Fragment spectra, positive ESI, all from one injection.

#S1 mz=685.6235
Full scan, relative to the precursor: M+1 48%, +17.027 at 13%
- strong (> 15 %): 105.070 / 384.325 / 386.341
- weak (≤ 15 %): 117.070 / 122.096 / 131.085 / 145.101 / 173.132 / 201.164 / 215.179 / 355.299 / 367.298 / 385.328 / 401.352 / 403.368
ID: Tentative composition C44H81N2O3+. It comes off at 19.3 min. Collision energy 30.

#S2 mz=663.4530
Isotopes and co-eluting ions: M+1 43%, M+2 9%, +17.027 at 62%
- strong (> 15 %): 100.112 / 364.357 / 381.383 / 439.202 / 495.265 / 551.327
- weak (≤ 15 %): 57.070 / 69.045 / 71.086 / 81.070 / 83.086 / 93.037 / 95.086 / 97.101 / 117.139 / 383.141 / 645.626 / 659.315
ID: C42H64O4P+; most likely C42H63O4P as [M+H]+. No structure assigned. It comes off at 19.3 min. Collision energy 30.

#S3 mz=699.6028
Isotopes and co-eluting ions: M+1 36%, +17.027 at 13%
- strong (> 15 %): 105.070 [C8H9+] / 117.070 [C9H9+] / 122.096 [C8H12N+] / 131.086 [C10H11+] / 384.325 / 400.320 / 401.351 / 417.346
- weak (≤ 15 %): 97.101 [C7H13+] / 109.101 [C8H13+] / 113.096 [C7H13O+] / 120.081 [C8H10N+] / 145.101 [C11H13+] / 201.163 [C15H21+] / 355.298 / 358.310 / 382.309 / 400.352
ID: Tentative composition C44H79N2O4+. Confidence 0.64. It comes off at 19.3 min. Collision energy 30.
Structure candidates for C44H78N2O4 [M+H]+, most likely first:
0.15 CCCCCCC(O)CC=CCCCCCCCC(=O)NCc1cccc(CNC(=O)CCCCCCCCCCC(O)CCCCCC)c1 (in silico)
0.85 not listed

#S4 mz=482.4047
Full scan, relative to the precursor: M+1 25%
- strong (> 15 %): 89.060 / 133.086 / 177.112
- weak (≤ 15 %): 69.070 [C5H9+] / 71.086 [C5H11+] / 81.070 [C6H9+] / 87.044 [C4H7O2+] / 93.037 / 97.076 / 125.027 / 190.845 / 228.741 / 245.078 / 283.176 [C12H27O7+] / 364.438 / 436.402 / 464.464
ID: C25H56NO7+; most likely C25H52O7 as [M+NH4]+. No structure assigned. Confidence 0.89. It comes off at 19.3 min. Collision energy 30.
Structure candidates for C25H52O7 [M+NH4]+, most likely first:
0.21 CCCCCCCCCCCCCOCCOCCOCCOCCOCCOCCO
0.12 CCCCCCCCCCCC(C)OCCOCCOCCOCCOCCOCCO (in silico)
0.03 CC(C)CCCCCCCCCCOCCOCCOCCOCCOCCOCCO
0.64 not listed

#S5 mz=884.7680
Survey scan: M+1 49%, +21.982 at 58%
- strong (> 15 %): 81.070 [C6H9+] / 95.086 [C7H11+] / 109.101 [C8H13+] / 135.172 / 142.893 / 164.123 / 250.112 / 250.942 / 582.323 / 634.938 / 702.660 [C42H88NO6+] / 702.724
ID: Tentative composition C56H102NO6+. Confidence 0.68. It comes off at 19.3 min. Collision energy 30.

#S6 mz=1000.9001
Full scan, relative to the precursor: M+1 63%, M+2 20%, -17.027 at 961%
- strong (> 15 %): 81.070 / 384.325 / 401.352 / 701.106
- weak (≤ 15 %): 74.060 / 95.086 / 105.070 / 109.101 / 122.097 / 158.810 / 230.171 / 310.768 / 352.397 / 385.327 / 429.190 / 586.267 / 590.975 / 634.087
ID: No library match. No formula scored well. Small ions: 122.097 C8H12N+, 109.101 C8H13+, 105.070 C8H9+, 95.086 C7H11+, 81.070 C6H9+, 74.060 C3H8NO+. It comes off at 19.3 min. Collision energy 30.

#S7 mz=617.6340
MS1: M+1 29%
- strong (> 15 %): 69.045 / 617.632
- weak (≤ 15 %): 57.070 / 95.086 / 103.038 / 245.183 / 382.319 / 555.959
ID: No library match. Ranked ion formulas (unconfirmed): C41H81N2O+ 0.44. Small ions: 95.086 C7H11+, 69.045 C3H5N2+, 57.070 C4H9+. It comes off at 19.4 min. Collision energy 30.

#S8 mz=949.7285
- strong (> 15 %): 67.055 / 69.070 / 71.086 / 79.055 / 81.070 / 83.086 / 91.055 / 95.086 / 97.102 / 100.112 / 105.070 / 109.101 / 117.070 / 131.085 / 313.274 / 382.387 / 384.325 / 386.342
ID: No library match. No formula scored well. Small ions: 131.085 C10H11+, 117.070 C9H9+, 109.101 C8H13+, 105.070 C8H9+, 100.112 C6H14N+, 97.102 C7H13+, 95.086 C7H11+, 91.055 C7H7+, 83.086 C6H11+, 81.070 C6H9+, 79.055 C6H7+, 71.086 C5H11+, 69.070 C5H9+. Often a marker: 91.055 (benzyl or tropylium); isomers are possible. The spectrum may be mixed. It comes off at 19.4 min. Collision energy 30.

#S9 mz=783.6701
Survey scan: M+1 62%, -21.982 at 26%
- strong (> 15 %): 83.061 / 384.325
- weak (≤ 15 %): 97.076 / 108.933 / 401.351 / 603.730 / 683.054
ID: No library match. No formula scored well. Small ions: 97.076 C5H9N2+, 83.061 C4H7N2+. It comes off at 19.4 min. Collision energy 30.

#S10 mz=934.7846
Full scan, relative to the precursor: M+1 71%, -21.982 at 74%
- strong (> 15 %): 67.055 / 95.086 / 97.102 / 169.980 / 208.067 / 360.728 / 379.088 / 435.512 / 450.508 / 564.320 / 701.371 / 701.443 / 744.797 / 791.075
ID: Tentative composition C60H104NO6+. Much of the strong signal is not assigned to this ion. It comes off at 19.4 min. Collision energy 30.

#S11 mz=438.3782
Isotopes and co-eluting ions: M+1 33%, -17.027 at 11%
- strong (> 15 %): 89.060 / 133.086 / 239.148 [C10H23O6+]
- weak (≤ 15 %): 91.054 [C7H7+] / 133.065 [C9H9O+] / 148.856 / 177.112 / 184.087 / 190.928 / 195.122 [C8H19O5+] / 295.308 / 360.143 / 384.071 / 404.319
ID: C23H52NO6+; most likely C23H48O6 as [M+NH4]+. No structure assigned. Class: Organooxygen compounds. Confidence 0.86. It comes off at 19.4 min. Collision energy 30.
Structure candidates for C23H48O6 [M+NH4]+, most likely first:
0.13 2-[2-[2-[2-(2-tridecoxyethoxy)ethoxy]ethoxy]ethoxy]ethanol, CCCCCCCCCCCCCOCCOCCOCCOCCOCCO
0.08 CCCCCCCCCCCC(C)OCCOCCOCCOCCOCCO (in silico)
0.03 CCCCCCCC(CCCCC)OCCOCCOCCOCCOCCO
0.76 not listed

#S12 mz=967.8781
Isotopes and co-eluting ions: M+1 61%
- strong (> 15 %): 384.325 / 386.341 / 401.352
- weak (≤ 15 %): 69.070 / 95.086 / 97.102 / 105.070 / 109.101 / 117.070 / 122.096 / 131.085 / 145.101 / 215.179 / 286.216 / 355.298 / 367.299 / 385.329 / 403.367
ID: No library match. No formula scored well. Small ions: 145.101 C11H13+, 131.085 C10H11+, 122.096 C8H12N+, 117.070 C9H9+, 105.070 C8H9+. It comes off at 19.4 min. Collision energy 30.

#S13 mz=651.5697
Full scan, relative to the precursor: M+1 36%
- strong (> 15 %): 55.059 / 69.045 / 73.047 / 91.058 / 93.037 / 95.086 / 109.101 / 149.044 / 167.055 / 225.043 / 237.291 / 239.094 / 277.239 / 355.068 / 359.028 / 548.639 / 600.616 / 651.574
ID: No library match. No formula scored well. Small ions: 149.044 C5H9O5+, 109.101 C8H13+, 95.086 C7H11+, 69.045 C3H5N2+. It comes off at 19.4 min. Collision energy 30.

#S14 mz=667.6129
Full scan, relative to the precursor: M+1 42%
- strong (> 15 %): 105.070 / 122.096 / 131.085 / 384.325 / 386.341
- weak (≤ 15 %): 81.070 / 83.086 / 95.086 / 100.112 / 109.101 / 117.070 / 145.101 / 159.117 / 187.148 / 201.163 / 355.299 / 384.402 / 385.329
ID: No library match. No formula scored well. Small ions: 159.117 C12H15+, 131.085 C10H11+, 122.096 C8H12N+, 117.070 C9H9+, 105.070 C8H9+, 100.112 C6H14N+. It comes off at 19.4 min. Collision energy 30.

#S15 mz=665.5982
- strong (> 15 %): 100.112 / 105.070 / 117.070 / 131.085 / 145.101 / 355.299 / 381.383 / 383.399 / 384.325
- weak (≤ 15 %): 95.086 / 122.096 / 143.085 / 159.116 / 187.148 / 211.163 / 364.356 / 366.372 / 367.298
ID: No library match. No formula scored well. Small ions: 143.085 C11H11+, 131.085 C10H11+, 122.096 C8H12N+, 117.070 C9H9+, 105.070 C8H9+, 100.112 C6H14N+, 95.086 C7H11+. The spectrum may be mixed. It comes off at 19.4 min. Collision energy 30.

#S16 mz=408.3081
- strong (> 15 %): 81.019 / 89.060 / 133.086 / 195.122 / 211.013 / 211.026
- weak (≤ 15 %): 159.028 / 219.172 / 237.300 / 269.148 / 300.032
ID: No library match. No formula scored well. Small ions: 133.086 C6H13O3+, 89.060 C4H9O2+. Often a marker: 133.086 (polyethylene glycol unit), 89.060 (polyethylene glycol unit); isomers are possible. The spectrum may be mixed. It comes off at 19.4 min. Collision energy 30.

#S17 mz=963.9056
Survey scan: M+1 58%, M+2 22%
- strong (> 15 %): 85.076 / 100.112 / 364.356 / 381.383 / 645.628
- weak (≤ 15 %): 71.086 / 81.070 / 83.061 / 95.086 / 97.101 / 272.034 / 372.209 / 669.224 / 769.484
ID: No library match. No formula scored well. Small ions: 100.112 C6H14N+, 85.076 C4H9N2+. It comes off at 19.4 min. Collision energy 30.

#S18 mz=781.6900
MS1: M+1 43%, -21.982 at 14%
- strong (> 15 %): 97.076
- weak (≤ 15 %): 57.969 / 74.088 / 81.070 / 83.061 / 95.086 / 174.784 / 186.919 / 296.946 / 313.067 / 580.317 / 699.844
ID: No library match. No formula scored well. Small ions: 97.076 C5H9N2+, 83.061 C4H7N2+. It comes off at 19.4 min. Collision energy 30.

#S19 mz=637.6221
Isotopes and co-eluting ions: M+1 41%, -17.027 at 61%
- strong (> 15 %): 69.045 [C3H5N2+] / 71.086 [C5H11+] / 97.102 [C7H13+] / 100.112 [C6H14N+] / 257.316 / 338.340 / 355.367 / 381.383 [C24H49N2O+]
- weak (≤ 15 %): 93.037 / 95.086 [C7H11+] / 120.044 [C7H6NO+] / 137.119 / 172.177 / 200.063 / 201.858
ID: C40H81N2O3+; most likely C40H80N2O3 as [M+H]+. No structure assigned. Confidence 0.75. It comes off at 19.4 min. Collision energy 30.

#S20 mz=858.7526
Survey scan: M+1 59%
- strong (> 15 %): 64.081 / 67.055 [C5H7+] / 69.070 [C5H9+] / 81.070 [C6H9+] / 83.086 [C6H11+] / 85.101 [C6H13+] / 95.086 [C7H11+] / 97.102 [C7H13+] / 109.101 [C8H13+] / 111.117 [C8H15+] / 121.101 [C9H13+] / 123.117 [C9H15+] / 137.132 [C10H17+] / 171.904 / 390.799 / 416.901 / 561.486 / 701.116
ID: C54H100NO6+; most likely C54H96O6 as [M+NH4]+. No structure assigned. Class: Glycerolipids. Confidence 0.91. It comes off at 19.4 min. Collision energy 30.

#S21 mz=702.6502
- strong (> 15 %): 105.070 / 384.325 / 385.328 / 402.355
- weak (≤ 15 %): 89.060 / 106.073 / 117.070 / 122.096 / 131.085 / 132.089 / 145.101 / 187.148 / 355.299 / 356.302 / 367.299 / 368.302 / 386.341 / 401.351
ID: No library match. No formula scored well. Small ions: 145.101 C11H13+, 131.085 C10H11+, 122.096 C8H12N+, 117.070 C9H9+, 105.070 C8H9+, 89.060 C4H9O2+. The spectrum may be mixed. It comes off at 19.4 min. Collision energy 30.

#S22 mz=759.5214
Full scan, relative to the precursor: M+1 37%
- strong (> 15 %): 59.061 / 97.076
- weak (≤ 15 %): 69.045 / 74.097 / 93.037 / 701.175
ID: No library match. Ranked ion formulas (unconfirmed): C36H75N2O14+ 0.09. Small ions: 97.076 C5H9N2+. It comes off at 19.4 min. Collision energy 30.

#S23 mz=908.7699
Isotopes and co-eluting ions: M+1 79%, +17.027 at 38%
- strong (> 15 %): 67.055 [C5H7+] / 69.070 [C5H9+] / 71.086 [C5H11+] / 79.055 [C6H7+] / 81.070 [C6H9+] / 83.086 [C6H11+] / 85.102 [C6H13+] / 93.070 [C7H9+] / 95.086 [C7H11+] / 97.101 [C7H13+] / 109.101 [C8H13+] / 111.117 [C8H15+] / 119.086 [C9H11+] / 121.101 [C9H13+] / 123.117 [C9H15+] / 135.117 [C10H15+] / 147.117 [C11H15+] / 203.179 [C15H23+]
ID: Tentative composition C58H102NO6+. It comes off at 19.4 min. Collision energy 30.

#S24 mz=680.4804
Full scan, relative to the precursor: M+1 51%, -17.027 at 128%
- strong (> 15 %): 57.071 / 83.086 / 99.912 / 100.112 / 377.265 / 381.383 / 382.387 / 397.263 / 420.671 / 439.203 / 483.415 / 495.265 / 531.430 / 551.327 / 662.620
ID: Tentative composition C42H67NO4P+. This ion alone may not settle the call. It comes off at 19.4 min. Collision energy 30.

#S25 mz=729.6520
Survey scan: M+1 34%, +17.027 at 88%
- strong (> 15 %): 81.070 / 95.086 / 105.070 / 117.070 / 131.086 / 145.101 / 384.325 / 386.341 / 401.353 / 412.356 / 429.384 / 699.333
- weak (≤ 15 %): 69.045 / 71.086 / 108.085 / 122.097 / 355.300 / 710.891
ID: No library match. No formula scored well. Small ions: 145.101 C11H13+, 131.086 C10H11+, 122.097 C8H12N+, 117.070 C9H9+, 105.070 C8H9+, 95.086 C7H11+, 81.070 C6H9+, 69.045 C3H5N2+. It comes off at 19.4 min. Collision energy 30.

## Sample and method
Mass spectrometer: Thermo Q Exactive HF-X Orbitrap
Run type: pooled QC
Method: reversed phase C30, polarity switching
Sample: chromatography: Reversed phase; Thermo Accucore C30 (150 x 2.1 mm, 2.6 µm); sec fraction: QC Pool; material: Blood (plasma)
Project: Lipidomics characterization from plasma VLDL fractions isolated from human PNPLA3 wild type and human PNPLA3(I148M) knock in mice.
